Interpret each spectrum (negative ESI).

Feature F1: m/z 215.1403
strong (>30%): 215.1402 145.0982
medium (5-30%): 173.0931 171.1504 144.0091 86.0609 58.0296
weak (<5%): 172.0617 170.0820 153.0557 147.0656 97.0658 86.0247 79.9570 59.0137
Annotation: [M-H]- of C10H20N2O3; a weak lead is Lys-C4:0, CCCC(=O)NC(CCCCN)C(=O)O or something close to it. Likely class: Carboxylic acids and derivatives. The spectrum may be mixed. Retention time: 1.6 min. Energy setting: 30.
Structure candidates for C10H20N2O3 [M-H]-, most likely first: Lys-C4:0, CCCC(=O)NC(CCCCN)C(=O)O 44%; C4:0 N-Acyl Lysine, CCCC(=O)NCCCCC(N)C(=O)O 11%; other 45%
Fragment ions: 215.1402 = precursor; 173.0931 = C7H13N2O3- (loss of C3H6); 171.1504 = C9H19N2O- (loss of CO2); 145.0982 = C6H13N2O2- (loss of C4H6O); 86.0609 = C4H8NO-; 58.0296 = C2H4NO-

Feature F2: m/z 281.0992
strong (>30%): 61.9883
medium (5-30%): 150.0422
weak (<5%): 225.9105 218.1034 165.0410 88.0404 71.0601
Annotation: Best ion formula, uncertain: C9H17N2O8-. Retention time: 1.6 min. Energy setting: 30.

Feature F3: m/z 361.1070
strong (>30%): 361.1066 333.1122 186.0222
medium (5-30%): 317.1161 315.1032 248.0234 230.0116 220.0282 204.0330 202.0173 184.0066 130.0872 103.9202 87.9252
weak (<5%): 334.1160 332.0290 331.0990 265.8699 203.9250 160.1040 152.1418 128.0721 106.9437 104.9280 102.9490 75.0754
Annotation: Neutral losses: CO to 333.1122, CO2 to 317.1161. Retention time: 1.6 min. Energy setting: 30.

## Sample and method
MS platform: Thermo Scientific Q Exactive Plus
